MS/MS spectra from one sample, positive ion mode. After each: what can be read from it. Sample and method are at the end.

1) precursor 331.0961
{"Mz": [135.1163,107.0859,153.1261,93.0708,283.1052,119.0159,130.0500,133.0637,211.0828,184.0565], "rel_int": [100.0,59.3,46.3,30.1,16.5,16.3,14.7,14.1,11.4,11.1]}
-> By mass alone: 135.1163 C10H15+, 130.0500 C5H8NO3+, 107.0859 C8H11+. RT 227 s.

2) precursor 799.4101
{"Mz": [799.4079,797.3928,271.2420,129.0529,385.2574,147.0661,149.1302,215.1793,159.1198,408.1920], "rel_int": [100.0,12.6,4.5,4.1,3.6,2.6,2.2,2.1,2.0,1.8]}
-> Tentative composition C38H64NaO16+. This ion alone may not settle the call. RT 304 s.
Annotated peaks: 799.4079 = C38H64NaO16+ precursor; 408.1920 = C25H28O5+•; 385.2574 = C21H37O6+; 271.2420 = C20H31+; 215.1793 = C16H23+; 129.0529 = C4H10NaO3+

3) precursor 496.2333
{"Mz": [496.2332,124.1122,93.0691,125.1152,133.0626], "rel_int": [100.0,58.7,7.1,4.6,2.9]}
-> Tentative composition C28H34NO7+. RT 257 s.
Annotated peaks: 496.2332 = C28H34NO7+ precursor; 124.1122 = C8H14N+; 93.0691 = C7H9+

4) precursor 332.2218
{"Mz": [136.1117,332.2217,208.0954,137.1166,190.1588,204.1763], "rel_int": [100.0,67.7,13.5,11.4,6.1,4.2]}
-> Tentative composition C20H30NO3+. RT 280 s.
Annotated peaks: 332.2217 = C20H30NO3+ precursor; 208.0954 = C11H14NO3+; 190.1588 = C13H20N+; 136.1117 = C9H14N+

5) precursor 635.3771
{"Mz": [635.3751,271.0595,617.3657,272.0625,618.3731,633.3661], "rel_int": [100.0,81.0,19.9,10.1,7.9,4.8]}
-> Mass differences fit H2O to 617.3657. Formula candidates: C35H55O10+ 0.66. If right, neutral C35H54O10, [M+H]+. Assuming C35H55O10+: assigned ions: 617.3657 C35H53O9+, 271.0595 C15H11O5+. RT 284 s.

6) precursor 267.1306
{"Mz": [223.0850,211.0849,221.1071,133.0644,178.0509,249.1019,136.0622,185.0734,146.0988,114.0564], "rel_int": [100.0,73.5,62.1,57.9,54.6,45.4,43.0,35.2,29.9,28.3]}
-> Unknown. RT 202 s.

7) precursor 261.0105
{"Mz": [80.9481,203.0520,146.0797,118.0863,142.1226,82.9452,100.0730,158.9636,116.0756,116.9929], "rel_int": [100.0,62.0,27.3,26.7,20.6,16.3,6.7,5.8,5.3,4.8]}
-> Mass differences fit C6H12O6 to 80.9481. RT 16 s.

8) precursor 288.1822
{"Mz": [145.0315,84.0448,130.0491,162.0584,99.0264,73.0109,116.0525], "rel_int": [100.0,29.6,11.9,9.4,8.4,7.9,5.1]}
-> By mass alone: 84.0448 C4H6NO+. Commonly read as 84.0448 (glutamate or glutamine fragment), though other structures fit. RT 67 s.

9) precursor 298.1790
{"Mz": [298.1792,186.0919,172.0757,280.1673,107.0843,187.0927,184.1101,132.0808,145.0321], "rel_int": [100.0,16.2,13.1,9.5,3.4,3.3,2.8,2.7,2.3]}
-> Mass differences fit H2O to 280.1673. By mass alone: 132.0808 C9H10N+. RT 281 s.

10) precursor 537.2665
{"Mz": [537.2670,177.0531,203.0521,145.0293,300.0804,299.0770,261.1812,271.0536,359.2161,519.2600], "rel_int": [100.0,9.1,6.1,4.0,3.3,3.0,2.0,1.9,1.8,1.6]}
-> Tentative composition C26H42NaO10+. RT 273 s.

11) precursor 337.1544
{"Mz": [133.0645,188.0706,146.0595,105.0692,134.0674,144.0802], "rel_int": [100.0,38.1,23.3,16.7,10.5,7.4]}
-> [M+H]+ of C20H20N2O3; best candidate, uncertain: O=C(O)C(Cc1c[nH]c2ccccc12)NCC=Cc1ccc(O)cc1. RT 263 s.
Annotated peaks: 188.0706 = C11H10NO2+; 146.0595 = C9H8NO+; 144.0802 = C10H10N+; 133.0645 = C9H9O+; 105.0692 = C8H9+
Possible structures for C20H20N2O3 [M+H]+ (probability): 0.64 O=C(O)C(Cc1c[nH]c2ccccc12)NCC=Cc1ccc(O)cc1; 0.36 not listed

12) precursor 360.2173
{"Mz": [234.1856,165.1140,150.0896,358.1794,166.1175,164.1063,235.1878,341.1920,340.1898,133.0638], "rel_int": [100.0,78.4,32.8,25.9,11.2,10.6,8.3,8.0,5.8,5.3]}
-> Tentative composition C21H30NO4+. RT 279 s.
Annotated peaks: 234.1856 = C15H24NO+; 165.1140 = C10H15NO+•; 164.1063 = C10H14NO+; 133.0638 = C9H9O+

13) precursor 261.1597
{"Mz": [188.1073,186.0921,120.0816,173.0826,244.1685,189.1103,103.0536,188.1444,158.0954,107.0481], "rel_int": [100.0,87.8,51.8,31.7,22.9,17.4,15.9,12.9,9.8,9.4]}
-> Ion C15H21N2O2+, likely [M+H]+ of C15H20N2O2; structure open. RT 264 s.

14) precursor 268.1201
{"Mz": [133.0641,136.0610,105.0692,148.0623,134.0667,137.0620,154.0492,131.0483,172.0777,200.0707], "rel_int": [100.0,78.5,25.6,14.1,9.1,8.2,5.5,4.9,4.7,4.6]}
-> By mass alone: 105.0692 C8H9+. RT 198 s.

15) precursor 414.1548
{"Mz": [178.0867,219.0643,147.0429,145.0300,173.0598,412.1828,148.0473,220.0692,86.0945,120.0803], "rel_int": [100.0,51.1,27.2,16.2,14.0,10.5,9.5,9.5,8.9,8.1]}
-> Tentative composition C22H24NO7+. This ion alone may not settle the call. RT 195 s.
Annotated peaks: 219.0643 = C12H11O4+; 178.0867 = C10H12NO2+; 173.0598 = C11H9O2+; 147.0429 = C9H7O2+; 120.0803 = C8H10N+

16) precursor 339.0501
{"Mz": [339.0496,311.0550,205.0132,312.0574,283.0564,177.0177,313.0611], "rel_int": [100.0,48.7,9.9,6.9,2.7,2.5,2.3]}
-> Ion C18H11O7+, likely [M+H]+ of C18H10O7; structure open. RT 321 s.
Annotated peaks: 339.0496 = C18H11O7+ precursor; 311.0550 = C17H11O6+ (loss of CO); 177.0177 = C9H5O4+
Possible structures for C18H10O7 [M+H]+ (probability): 0.16 2,7,8-trihydroxy-3-(4-hydroxyphenyl)dibenzofuran-1,4-dione, O=C1C(c2ccc(O)cc2)=C(O)C(=O)c2c1oc1cc(O)c(O)cc21; 0.84 not listed

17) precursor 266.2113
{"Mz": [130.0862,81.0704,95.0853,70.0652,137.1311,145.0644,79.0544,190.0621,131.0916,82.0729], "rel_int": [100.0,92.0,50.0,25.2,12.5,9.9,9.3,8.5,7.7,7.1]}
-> Ion C16H28NO2+, likely [M+H]+ of C16H27NO2; structure open. Likely class: Carboxylic acids and derivatives. RT 278 s.
Annotated peaks: 145.0644 = C10H9O+; 130.0862 = C6H12NO2+; 95.0853 = C7H11+; 81.0704 = C6H9+; 79.0544 = C6H7+; 70.0652 = C4H8N+
Possible structures for C16H27NO2 [M+H]+ (probability): 0.08 CC(C)=CCCC(C)=CCOC(=O)CN1CCCC1 (in silico); 0.03 CC(C)=CCCC(C)=CCN1CCCCC1C(=O)O (in silico); 0.89 not listed

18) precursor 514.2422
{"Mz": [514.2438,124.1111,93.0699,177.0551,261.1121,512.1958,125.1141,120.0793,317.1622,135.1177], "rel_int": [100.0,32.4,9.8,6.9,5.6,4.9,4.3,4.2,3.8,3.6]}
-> By mass alone: 93.0699 C7H9+. RT 226 s.

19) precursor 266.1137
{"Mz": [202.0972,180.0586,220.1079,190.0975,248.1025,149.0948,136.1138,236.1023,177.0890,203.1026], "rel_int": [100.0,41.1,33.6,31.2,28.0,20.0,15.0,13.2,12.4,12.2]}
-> Mass differences fit H2O to 248.1025, CH2O to 236.1023, CH2O2 to 220.1079, CH2O2 + H2O to 202.0972. RT 53 s.

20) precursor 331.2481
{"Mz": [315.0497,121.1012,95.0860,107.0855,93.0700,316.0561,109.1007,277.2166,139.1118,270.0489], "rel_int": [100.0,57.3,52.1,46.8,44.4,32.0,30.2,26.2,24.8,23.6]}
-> Tentative composition C18H35O5+. RT 298 s.
Annotated peaks: 277.2166 = C18H29O2+ (loss of 3 H2O); 139.1118 = C9H15O+; 121.1012 = C9H13+; 109.1007 = C8H13+; 107.0855 = C8H11+; 95.0860 = C7H11+; 93.0700 = C7H9+

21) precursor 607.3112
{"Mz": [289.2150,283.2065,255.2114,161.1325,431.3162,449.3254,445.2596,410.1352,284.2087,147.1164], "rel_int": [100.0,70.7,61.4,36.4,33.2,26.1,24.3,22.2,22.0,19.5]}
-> The ion is C32H47O11+. RT 305 s.

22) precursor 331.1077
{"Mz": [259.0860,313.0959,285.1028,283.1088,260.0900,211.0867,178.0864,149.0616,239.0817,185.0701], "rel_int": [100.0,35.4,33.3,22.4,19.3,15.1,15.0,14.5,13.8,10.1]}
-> Tentative composition C20H15N2O3+. RT 239 s.
Annotated peaks: 313.0959 = C20H13N2O2+ (loss of H2O); 285.1028 = C19H13N2O+ (loss of CH2O2); 259.0860 = C17H11N2O+ (loss of C3H4O2); 239.0817 = C14H11N2O2+ (loss of C6H4O); 211.0867 = C13H11N2O+; 185.0701 = C11H9N2O+

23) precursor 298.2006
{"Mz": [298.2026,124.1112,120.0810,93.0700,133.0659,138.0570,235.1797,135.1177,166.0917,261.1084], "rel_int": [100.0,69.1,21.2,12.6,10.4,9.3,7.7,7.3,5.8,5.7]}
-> By mass alone: 120.0810 C8H10N+, 93.0700 C7H9+. Commonly read as 120.0810 (phenylalanine immonium), though other structures fit. RT 218 s.

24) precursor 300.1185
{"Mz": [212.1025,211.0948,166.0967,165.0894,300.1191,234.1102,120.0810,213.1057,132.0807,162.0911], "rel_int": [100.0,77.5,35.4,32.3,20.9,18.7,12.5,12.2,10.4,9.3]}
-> Formula candidates: C12H18N3O6+ 0.77. If right, neutral C12H17N3O6, [M+H]+. Assuming C12H18N3O6+: fragments: 212.1025 C9H14N3O3+, 166.0967 C8H12N3O+, 162.0911 C10H12NO+, 132.0807 C9H10N+, 120.0810 C8H10N+. RT 33 s.

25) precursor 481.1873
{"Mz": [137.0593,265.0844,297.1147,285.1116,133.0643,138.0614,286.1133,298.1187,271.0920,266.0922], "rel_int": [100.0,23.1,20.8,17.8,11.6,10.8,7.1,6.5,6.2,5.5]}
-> Tentative composition C27H29O8+. This scan alone may not settle the call. RT 239 s.
Annotated peaks: 285.1116 = C17H17O4+; 265.0844 = C17H13O3+; 137.0593 = C8H9O2+; 133.0643 = C9H9O+

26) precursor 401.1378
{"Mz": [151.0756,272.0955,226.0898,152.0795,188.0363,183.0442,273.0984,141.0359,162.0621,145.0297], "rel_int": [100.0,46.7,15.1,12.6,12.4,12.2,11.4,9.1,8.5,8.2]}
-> Ion C17H25N2O7S+, likely [M+H]+ of C17H24N2O7S; structure open. Likely class: Carboxylic acids and derivatives. RT 176 s.
Annotated peaks: 272.0955 = C12H18NO4S+; 226.0898 = C11H16NO2S+; 183.0442 = C12H7O2+; 151.0756 = C9H11O2+; 141.0359 = C7H9OS+
Possible structures for C17H24N2O7S [M+H]+ (probability): 0.14 NC(CCC(=O)NC(CSC(c1ccccc1)C(O)CO)C(=O)O)C(=O)O (in silico); 0.86 not listed

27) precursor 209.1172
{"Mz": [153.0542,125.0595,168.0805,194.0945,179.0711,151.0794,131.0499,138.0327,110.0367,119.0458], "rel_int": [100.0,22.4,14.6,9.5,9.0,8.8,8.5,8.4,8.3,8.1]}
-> Tentative composition C12H17O3+. This spectrum alone may not be enough to confirm it. RT 1 s.
Annotated peaks: 153.0542 = C8H9O3+ (loss of C4H8); 131.0499 = C9H7O+ (loss of C3H10O2); 125.0595 = C7H9O2+ (loss of C5H8O)
Possible structures for C12H16O3 [M+H]+ (probability): 0.35 Elemicin, C=CCc1cc(OC)c(OC)c(OC)c1; 0.13 gamma-Asarone, C=CCc1cc(OC)c(OC)cc1OC; 0.52 not listed

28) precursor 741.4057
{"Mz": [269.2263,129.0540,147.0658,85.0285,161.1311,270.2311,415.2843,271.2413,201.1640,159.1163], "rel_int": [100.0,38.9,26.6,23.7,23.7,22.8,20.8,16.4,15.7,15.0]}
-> Ion C38H61O14+, likely [M+H]+ of C38H60O14; structure open. RT 303 s.
Annotated peaks: 415.2843 = C26H39O4+; 271.2413 = C20H31+; 269.2263 = C20H29+; 201.1640 = C15H21+; 159.1163 = C12H15+; 147.0658 = C6H11O4+; 129.0540 = C6H9O3+; 85.0285 = C4H5O2+

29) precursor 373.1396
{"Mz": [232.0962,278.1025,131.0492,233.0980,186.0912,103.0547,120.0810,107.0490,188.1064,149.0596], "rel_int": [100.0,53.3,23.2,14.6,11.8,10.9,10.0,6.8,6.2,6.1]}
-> Formula candidates: C19H21N2O6+ 0.77. If right, neutral C19H20N2O6, [M+H]+. Assuming C19H21N2O6+: fragment formulas: 278.1025 C14H16NO5+, 232.0962 C13H14NO3+, 188.1064 C12H14NO+, 186.0912 C12H12NO+, 149.0596 C9H9O2+, 131.0492 C9H7O+, 120.0810 C8H10N+, 107.0490 C7H7O+, 103.0547 C8H7+. RT 187 s.

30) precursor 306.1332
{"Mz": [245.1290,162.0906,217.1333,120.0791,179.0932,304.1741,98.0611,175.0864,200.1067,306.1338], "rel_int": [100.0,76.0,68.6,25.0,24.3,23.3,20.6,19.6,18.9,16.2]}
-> The ion is C16H20NO5+. This scan alone may not settle the call. RT 52 s.

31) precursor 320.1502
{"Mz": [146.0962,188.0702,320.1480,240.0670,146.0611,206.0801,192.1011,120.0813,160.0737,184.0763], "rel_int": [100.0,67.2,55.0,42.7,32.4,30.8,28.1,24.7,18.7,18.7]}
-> By mass alone: 146.0962 C10H12N+. RT 229 s.

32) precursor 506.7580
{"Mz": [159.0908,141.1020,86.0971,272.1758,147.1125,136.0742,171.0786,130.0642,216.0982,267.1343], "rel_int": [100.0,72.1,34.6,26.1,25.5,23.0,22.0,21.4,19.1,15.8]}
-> By mass alone: 159.0908 C10H11N2+, 147.1125 C6H15N2O2+, 141.1020 C7H13N2O+. Commonly read as 159.0908 (tryptophan immonium), though other structures fit. RT 201 s.

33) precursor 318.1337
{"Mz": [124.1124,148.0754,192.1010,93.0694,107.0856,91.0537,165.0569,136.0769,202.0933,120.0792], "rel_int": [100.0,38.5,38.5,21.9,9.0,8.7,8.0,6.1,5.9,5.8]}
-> Ion C17H20NO5+, likely [M+H]+ of C17H19NO5; structure open. This scan alone may not settle the call. RT 243 s.
Annotated peaks: 192.1010 = C11H14NO2+; 148.0754 = C9H10NO+; 124.1124 = C8H14N+; 107.0856 = C8H11+; 93.0694 = C7H9+; 91.0537 = C7H7+

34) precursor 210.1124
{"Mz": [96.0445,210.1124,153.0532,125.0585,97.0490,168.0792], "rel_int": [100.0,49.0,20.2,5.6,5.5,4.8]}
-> Ion C11H16NO3+, likely [M+H]+ of C11H15NO3; structure open. This scan alone may not settle the call. RT 91 s.
Annotated peaks: 210.1124 = C11H16NO3+ precursor; 96.0445 = C5H6NO+

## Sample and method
Source given for the study: food metagenome
MS platform: maXis
Extract: ethanol-water
Method: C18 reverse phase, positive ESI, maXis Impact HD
Material: food
Dataset: GFOP - Food - Plate1-26;28
Repository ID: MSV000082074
